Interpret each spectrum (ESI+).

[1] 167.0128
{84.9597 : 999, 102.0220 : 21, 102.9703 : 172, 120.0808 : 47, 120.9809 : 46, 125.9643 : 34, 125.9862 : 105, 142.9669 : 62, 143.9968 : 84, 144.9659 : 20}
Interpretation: Likely inorganic or metal-containing ion. Observed at 4.4 min.

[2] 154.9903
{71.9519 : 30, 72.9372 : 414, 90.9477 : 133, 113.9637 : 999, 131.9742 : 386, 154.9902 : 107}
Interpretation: Likely inorganic or metal-containing ion. Observed at 3.9 min.

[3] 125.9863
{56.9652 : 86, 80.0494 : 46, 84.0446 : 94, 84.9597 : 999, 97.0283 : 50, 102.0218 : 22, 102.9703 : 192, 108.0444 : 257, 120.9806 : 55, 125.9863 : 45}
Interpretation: Likely calcium adduct ion: CaC3H4NO2+. Observed at 3.9 min.

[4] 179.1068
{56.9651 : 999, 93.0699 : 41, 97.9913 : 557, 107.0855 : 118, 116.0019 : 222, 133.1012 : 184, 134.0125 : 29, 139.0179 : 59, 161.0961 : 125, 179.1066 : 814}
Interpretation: Composition C11H15O2+; not identified further. A better scan would help confirm this. Some main peaks are unassigned, so the spectrum may be mixed. Observed at 3.9 min.

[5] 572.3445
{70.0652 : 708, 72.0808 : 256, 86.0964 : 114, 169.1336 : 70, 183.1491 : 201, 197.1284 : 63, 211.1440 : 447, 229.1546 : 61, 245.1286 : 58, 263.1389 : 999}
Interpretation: Likely formula C30H45N5O6 ([M+H]+, ion C30H46N5O6+). A better scan would help confirm this. Observed at 3.8 min.
Assigned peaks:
  263.1389 = C14H19N2O3+
  245.1286 = C14H17N2O2+
  229.1546 = C11H21N2O3+
  211.1440 = C11H19N2O2+
  197.1284 = C10H17N2O2+
  183.1491 = C10H19N2O+
  169.1336 = C9H17N2O+
  86.0964 = C5H12N+
  72.0808 = C4H10N+
  70.0652 = C4H8N+
Possible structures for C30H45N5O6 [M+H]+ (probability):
  CCC(C)C(NC(=O)C1CCCN1C(=O)C(NC(=O)C(Cc1ccccc1)NC(=O)C1CCCN1)C(C)C)C(=O)O (in silico) (0.14)
  not listed (0.86)

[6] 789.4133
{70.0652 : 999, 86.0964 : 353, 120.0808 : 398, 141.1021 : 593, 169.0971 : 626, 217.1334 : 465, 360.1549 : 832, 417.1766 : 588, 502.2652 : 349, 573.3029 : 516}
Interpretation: Best ion formula, uncertain: C37H57N8O11+. Observed at 3.7 min.
Assigned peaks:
  360.1549 = C18H22N3O5+
  217.1334 = C13H17N2O+
  169.0971 = C8H13N2O2+
  141.1021 = C7H13N2O+
  120.0808 = C8H10N+
  86.0964 = C5H12N+
  70.0652 = C4H8N+

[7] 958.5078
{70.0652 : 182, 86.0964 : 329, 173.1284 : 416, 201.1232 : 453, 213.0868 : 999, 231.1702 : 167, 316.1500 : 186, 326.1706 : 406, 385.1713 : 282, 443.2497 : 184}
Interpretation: Best ion formula, uncertain: C42H72N9O16+. Observed at 3.8 min.
Assigned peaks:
  326.1706 = C15H24N3O5+
  316.1500 = C13H22N3O6+
  231.1702 = C11H23N2O3+
  213.0868 = C9H13N2O4+
  201.1232 = C9H17N2O3+
  173.1284 = C8H17N2O2+
  86.0964 = C5H12N+
  70.0652 = C4H8N+

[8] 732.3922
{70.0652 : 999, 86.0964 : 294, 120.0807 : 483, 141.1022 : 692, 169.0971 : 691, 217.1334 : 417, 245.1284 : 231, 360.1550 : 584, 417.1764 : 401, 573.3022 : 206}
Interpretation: Tentatively CCC(C)C(NC(=O)CNC(=O)C(CC(=O)O)NC(=O)C(Cc1ccccc1)NC(=O)C1CCCN1C(=O)C(C)N)C(=O)NC(CC(C)C)C(=O)O or a related isomer (C35H53N7O10, [M+H]+). Likely class: Polypeptides. Observed at 3.8 min.
Assigned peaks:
  573.3022 = C28H41N6O7+ loss of C7H13NO3
  360.1550 = C18H22N3O5+
  245.1284 = C14H17N2O2+
  217.1334 = C13H17N2O+
  169.0971 = C8H13N2O2+
  141.1022 = C7H13N2O+
  120.0807 = C8H10N+
  86.0964 = C5H12N+
  70.0652 = C4H8N+
Possible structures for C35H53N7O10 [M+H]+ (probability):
  CCC(C)C(NC(=O)CNC(=O)C(CC(=O)O)NC(=O)C(Cc1ccccc1)NC(=O)C1CCCN1C(=O)C(C)N)C(=O)NC(CC(C)C)C(=O)O (0.23)
  not listed (0.77)

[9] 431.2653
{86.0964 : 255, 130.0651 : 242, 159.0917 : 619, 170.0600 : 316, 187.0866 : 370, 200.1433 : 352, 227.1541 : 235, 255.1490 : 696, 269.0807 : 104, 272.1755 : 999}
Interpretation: Tentatively CCC(C)C(NC(=O)C(N)Cc1c[nH]c2ccccc12)C(=O)NC(CC(C)C)C(=O)O or a related isomer (C23H34N4O4, [M+H]+). Observed at 4.0 min.
Assigned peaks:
  272.1755 = C16H22N3O+ loss of C7H13NO3
  255.1490 = C16H19N2O+ loss of C7H16N2O3
  227.1541 = C15H19N2+
  200.1433 = C14H18N+
  187.0866 = C11H11N2O+
  170.0600 = C11H8NO+
  159.0917 = C10H11N2+
  130.0651 = C9H8N+
  86.0964 = C5H12N+
Possible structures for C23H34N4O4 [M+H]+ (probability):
  CCC(C)C(NC(=O)C(N)Cc1c[nH]c2ccccc12)C(=O)NC(CC(C)C)C(=O)O (0.13)
  CCC(C)C(NC(=O)C(CC(C)C)NC(=O)C(N)Cc1c[nH]c2ccccc12)C(=O)O (0.11)
  CCC(C)C(NC(=O)C(NC(=O)C(N)Cc1c[nH]c2ccccc12)C(C)CC)C(=O)O (0.09)
  CC(C)CC(NC(=O)C(CC(C)C)NC(=O)C(N)Cc1c[nH]c2ccccc12)C(=O)O (0.09)
  not listed (0.58)

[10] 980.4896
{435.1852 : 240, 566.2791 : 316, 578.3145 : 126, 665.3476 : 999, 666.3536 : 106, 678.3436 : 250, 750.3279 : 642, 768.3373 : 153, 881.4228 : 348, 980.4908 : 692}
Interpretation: Best ion formula, uncertain: C42H71N9NaO16+. Observed at 3.8 min.

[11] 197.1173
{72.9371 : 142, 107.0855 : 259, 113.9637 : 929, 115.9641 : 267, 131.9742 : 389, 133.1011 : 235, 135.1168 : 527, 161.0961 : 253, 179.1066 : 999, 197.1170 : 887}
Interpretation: [M+H]+ of C11H16O3; best candidate, uncertain: Loliolide, CC1(C)CC(O)CC2(C)OC(=O)C=C12. Observed at 3.7 min.
Assigned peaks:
  197.1170 = C11H17O3+ precursor
  179.1066 = C11H15O2+ loss of H2O
  161.0961 = C11H13O+ loss of 2 H2O
  135.1168 = C10H15+ loss of CH2O3
  133.1011 = C10H13+ loss of CH2O2 + H2O
  107.0855 = C8H11+ loss of C3H6O3
Possible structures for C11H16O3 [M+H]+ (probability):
  Loliolide, CC1(C)CC(O)CC2(C)OC(=O)C=C12 (0.69)
  8-hydroxy-5,5-dimethyl-4-oxatricyclo[5.2.1.02,6]decan-3-one, CC1(C)OC(=O)C2C3CC(O)C(C3)C21 (0.04)
  not listed (0.27)

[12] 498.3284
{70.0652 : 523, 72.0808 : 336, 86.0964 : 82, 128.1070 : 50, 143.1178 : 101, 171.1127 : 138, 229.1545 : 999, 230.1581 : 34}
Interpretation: Tentatively CCC(C)C(N)C(=O)NC(C(=O)N1CCCC1C(=O)NC(C(=O)NC(C)C(=O)O)C(C)C)C(C)C or a related isomer (C24H43N5O6, [M+H]+). Observed at 3.7 min.
Assigned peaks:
  229.1545 = C11H21N2O3+
  171.1127 = C8H15N2O2+
  143.1178 = C7H15N2O+
  128.1070 = C7H14NO+
  86.0964 = C5H12N+
  72.0808 = C4H10N+
  70.0652 = C4H8N+

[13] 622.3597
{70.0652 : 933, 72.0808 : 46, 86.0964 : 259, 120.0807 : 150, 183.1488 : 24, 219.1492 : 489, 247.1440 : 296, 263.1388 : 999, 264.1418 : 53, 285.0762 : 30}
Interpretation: Best ion formula, uncertain: C34H48N5O6+. Observed at 4.3 min.
Assigned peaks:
  263.1388 = C14H19N2O3+
  247.1440 = C14H19N2O2+
  219.1492 = C13H19N2O+
  120.0807 = C8H10N+
  86.0964 = C5H12N+
  72.0808 = C4H10N+
  70.0652 = C4H8N+

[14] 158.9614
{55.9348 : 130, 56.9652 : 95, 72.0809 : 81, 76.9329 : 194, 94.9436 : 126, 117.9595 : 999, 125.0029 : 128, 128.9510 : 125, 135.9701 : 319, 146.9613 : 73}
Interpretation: Likely inorganic or metal-containing ion. Observed at 4.2 min.

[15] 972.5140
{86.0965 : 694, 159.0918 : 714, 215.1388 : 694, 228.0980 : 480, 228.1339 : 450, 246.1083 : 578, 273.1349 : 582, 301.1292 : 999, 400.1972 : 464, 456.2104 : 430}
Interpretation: Best ion formula, uncertain: C45H70N11O13+. Observed at 3.8 min.
Assigned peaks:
  273.1349 = C14H17N4O2+
  246.1083 = C9H16N3O5+
  228.1339 = C10H18N3O3+
  228.0980 = C9H14N3O4+
  215.1388 = C10H19N2O3+
  159.0918 = C10H11N2+
  86.0965 = C5H12N+

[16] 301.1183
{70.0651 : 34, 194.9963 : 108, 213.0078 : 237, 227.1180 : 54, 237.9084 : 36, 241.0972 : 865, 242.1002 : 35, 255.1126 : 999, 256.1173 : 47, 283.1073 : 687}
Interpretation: Likely formula C16H16N2O4 ([M+H]+, ion C16H17N2O4+). Observed at 4.2 min.
Assigned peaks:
  283.1073 = C16H15N2O3+ loss of H2O
  255.1126 = C15H15N2O2+ loss of CH2O2
  241.0972 = C14H13N2O2+ loss of C2H4O2
  227.1180 = C14H15N2O+ loss of C2H2O3

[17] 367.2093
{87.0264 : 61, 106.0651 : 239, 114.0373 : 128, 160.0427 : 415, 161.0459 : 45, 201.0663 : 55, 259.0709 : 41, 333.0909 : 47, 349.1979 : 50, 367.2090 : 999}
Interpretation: Best ion formula, uncertain: C18H32NaO6+. A better scan would help confirm this. Observed at 4.1 min.

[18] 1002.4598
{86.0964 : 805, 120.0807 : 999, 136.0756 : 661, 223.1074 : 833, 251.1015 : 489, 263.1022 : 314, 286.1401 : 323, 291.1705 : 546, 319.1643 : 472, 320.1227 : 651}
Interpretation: Best ion formula, uncertain: C46H68N9O14S+. Observed at 4.1 min.
Assigned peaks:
  319.1643 = C17H23N2O4+
  251.1015 = C10H13N5O3+•
  136.0756 = C8H10NO+
  120.0807 = C8H10N+
  86.0964 = C5H12N+

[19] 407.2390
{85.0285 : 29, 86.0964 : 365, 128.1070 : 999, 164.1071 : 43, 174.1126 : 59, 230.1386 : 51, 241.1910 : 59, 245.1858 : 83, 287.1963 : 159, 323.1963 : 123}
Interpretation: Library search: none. Formula candidates: C18H35N2O8+ (98% of fragment height). Assuming C18H35N2O8+: fragments: 323.1963 C17H27N2O4+, 287.1963 C14H27N2O4+, 245.1858 C12H25N2O3+, 241.1910 C13H25N2O2+, 230.1386 C11H20NO4+, 174.1126 C8H16NO3+, 164.1071 C10H14NO+, 128.1070 C7H14NO+, 86.0964 C5H12N+. Observed at 3.6 min.

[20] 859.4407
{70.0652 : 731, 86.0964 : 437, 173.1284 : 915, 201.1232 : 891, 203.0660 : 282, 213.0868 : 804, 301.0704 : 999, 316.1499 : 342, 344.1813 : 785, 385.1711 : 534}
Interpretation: Likely formula C37H62N8O15 ([M+H]+, ion C37H63N8O15+). Observed at 3.6 min.
Assigned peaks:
  344.1813 = C15H26N3O6+
  316.1499 = C13H22N3O6+
  301.0704 = C16H13O6+
  213.0868 = C9H13N2O4+
  203.0660 = C7H11N2O5+
  201.1232 = C9H17N2O3+
  173.1284 = C8H17N2O2+
  86.0964 = C5H12N+
  70.0652 = C4H8N+

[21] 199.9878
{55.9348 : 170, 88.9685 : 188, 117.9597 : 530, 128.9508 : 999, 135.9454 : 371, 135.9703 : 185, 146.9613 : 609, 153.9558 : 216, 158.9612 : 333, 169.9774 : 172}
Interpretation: Likely inorganic or metal-containing ion. Observed at 4.2 min.

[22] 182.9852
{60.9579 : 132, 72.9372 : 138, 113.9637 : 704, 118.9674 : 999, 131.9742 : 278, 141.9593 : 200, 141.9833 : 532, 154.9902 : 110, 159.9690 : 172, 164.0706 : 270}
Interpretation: Likely inorganic or metal-containing ion. Observed at 4.4 min.

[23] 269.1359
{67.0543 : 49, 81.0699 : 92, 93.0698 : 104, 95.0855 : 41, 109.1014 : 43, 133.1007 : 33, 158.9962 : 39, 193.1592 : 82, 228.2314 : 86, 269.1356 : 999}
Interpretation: Best ion formula, uncertain: C12H22NaO5+. The call may need more than this one scan. Observed at 4.0 min.
Assigned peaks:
  269.1356 = C12H22NaO5+ precursor
  133.1007 = C10H13+ loss of C2H9NaO5
  109.1014 = C8H13+ loss of C4H9NaO5
  95.0855 = C7H11+ loss of C5H11NaO5
  93.0698 = C7H9+ loss of C5H13NaO5
  81.0699 = C6H9+ loss of C6H13NaO5
  67.0543 = C5H7+

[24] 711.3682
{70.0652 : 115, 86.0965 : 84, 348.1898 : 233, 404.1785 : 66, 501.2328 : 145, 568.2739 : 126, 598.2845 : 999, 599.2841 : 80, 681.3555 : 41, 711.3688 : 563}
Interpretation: Likely formula C34H52N6O9 ([M+Na]+, ion C34H52N6NaO9+). Likely class: Polypeptides. Another ion of the same compound would help confirm this. Observed at 3.7 min.
Assigned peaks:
  711.3688 = C34H52N6NaO9+ precursor
  681.3555 = C33H50N6NaO8+ loss of CH2O
  598.2845 = C28H41N5NaO8+ loss of C6H11NO
  568.2739 = C27H39N5NaO7+ loss of C7H13NO2
  348.1898 = C16H27N3NaO4+
  86.0965 = C5H12N+
  70.0652 = C4H8N+

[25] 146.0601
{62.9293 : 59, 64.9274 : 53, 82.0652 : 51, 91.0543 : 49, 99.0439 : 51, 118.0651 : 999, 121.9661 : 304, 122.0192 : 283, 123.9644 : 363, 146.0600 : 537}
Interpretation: Composition C9H8NO+; not identified further. Likely class: Indoles and derivatives. A better scan would help confirm this. Observed at 4.0 min.
Assigned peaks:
  146.0600 = C9H8NO+ precursor
  118.0651 = C8H8N+ loss of CO
  91.0543 = C7H7+ loss of C2HNO

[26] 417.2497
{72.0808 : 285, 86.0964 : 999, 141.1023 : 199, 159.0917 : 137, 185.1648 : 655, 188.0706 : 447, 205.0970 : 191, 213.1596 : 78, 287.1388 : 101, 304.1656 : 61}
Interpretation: Tentatively CCC(C)C(N)C(=O)NC(C(=O)NC(Cc1c[nH]c2ccccc12)C(=O)O)C(C)C or a related isomer (C22H32N4O4, [M+H]+). Observed at 3.6 min.
Assigned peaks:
  304.1656 = C16H22N3O3+ loss of C6H11NO
  287.1388 = C16H19N2O3+ loss of C6H14N2O
  213.1596 = C11H21N2O2+
  205.0970 = C11H13N2O2+
  188.0706 = C11H10NO2+
  185.1648 = C10H21N2O+
  159.0917 = C10H11N2+
  141.1023 = C7H13N2O+
  86.0964 = C5H12N+
  72.0808 = C4H10N+
Possible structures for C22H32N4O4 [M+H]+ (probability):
  CCC(C)C(N)C(=O)NC(C(=O)NC(Cc1c[nH]c2ccccc12)C(=O)O)C(C)C (0.15)
  CCC(C)C(NC(=O)C(N)C(C)C)C(=O)NC(Cc1c[nH]c2ccccc12)C(=O)O (0.08)
  CC(C)CC(N)C(=O)NC(C(=O)NC(Cc1c[nH]c2ccccc12)C(=O)O)C(C)C (0.08)
  not listed (0.69)

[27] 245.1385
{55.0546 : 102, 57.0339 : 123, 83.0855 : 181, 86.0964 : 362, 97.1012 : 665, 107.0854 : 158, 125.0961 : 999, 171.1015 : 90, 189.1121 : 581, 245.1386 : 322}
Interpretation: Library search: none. No confident formula. Precursor loses C6H10O5 to 83.0855. By mass alone: 171.1015 C9H15O3+, 125.0961 C8H13O+, 107.0854 C8H11+, 97.1012 C7H13+, 86.0964 C5H12N+, 83.0855 C6H11+, 57.0339 C3H5O+, 55.0546 C4H7+. Possible markers: 86.0964 (leucine or isoleucine immonium). Observed at 3.7 min.

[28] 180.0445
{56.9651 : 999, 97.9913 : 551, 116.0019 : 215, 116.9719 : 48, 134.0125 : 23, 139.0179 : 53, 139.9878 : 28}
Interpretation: Likely calcium adduct ion: CaC6H10N3O+. Observed at 4.2 min.

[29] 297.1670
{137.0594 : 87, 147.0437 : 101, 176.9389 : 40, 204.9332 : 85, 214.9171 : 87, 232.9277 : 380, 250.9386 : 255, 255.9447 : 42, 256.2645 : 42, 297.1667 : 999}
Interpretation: Likely inorganic or metal-containing ion. Observed at 4.3 min.

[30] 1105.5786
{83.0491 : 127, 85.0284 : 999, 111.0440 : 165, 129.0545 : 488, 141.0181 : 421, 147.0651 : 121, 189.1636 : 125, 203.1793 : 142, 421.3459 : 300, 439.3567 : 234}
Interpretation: Tentatively CC1OC(OC2C(OC3C(OC4CCC5(C)C(CCC6(C)C5CC=C5C7CC(C)(CO)CC(OC8OC(C)C(O)C(O)C8O)C7(C)CCC56C)C4(C)CO)OC(C(=O)O)C(O)C3O)OC(CO)C(O)C2O)C(O)C(O)C1O or a related isomer (C54H88O23, [M+H]+). Observed at 4.0 min.
Assigned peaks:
  439.3567 = C30H47O2+
  421.3459 = C30H45O+
  203.1793 = C15H23+
  189.1636 = C14H21+
  147.0651 = C6H11O4+
  141.0181 = C6H5O4+
  129.0545 = C6H9O3+
  111.0440 = C6H7O2+
  85.0284 = C4H5O2+
  83.0491 = C5H7O+

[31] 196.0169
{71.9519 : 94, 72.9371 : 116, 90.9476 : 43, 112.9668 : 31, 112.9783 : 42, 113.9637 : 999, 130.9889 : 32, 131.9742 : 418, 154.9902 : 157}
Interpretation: Likely inorganic or metal-containing ion. Observed at 4.1 min.

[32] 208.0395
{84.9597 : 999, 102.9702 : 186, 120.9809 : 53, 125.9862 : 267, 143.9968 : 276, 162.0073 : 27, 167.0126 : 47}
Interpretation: Likely calcium adduct ion: CaC7H10N3O2+. Observed at 4.2 min.

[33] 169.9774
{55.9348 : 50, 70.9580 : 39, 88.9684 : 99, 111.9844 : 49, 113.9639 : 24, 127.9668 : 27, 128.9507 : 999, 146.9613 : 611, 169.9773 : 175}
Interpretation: Likely inorganic or metal-containing ion. Observed at 4.5 min.

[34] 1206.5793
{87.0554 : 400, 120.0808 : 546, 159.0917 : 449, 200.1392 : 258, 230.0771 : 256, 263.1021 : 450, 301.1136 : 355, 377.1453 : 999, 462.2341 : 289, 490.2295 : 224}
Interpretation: Best ion formula, uncertain: C56H80N13O17+. Observed at 4.0 min.
Assigned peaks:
  263.1021 = C13H15N2O4+
  230.0771 = C8H12N3O5+
  200.1392 = C9H18N3O2+
  159.0917 = C10H11N2+
  120.0808 = C8H10N+
  87.0554 = C3H7N2O+

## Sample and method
Species named by the depositors: Mammalia
Instrument: Q Exactive
Study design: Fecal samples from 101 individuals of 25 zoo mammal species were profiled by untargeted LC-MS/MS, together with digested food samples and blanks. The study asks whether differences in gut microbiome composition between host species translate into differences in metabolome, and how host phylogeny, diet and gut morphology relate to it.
Material: in vitro digested food
Extract: 50% methanol
Method: LC-MS/MS, Q Exactive, DDA
Data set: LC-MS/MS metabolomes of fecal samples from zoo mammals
Tags: Feces
MassIVE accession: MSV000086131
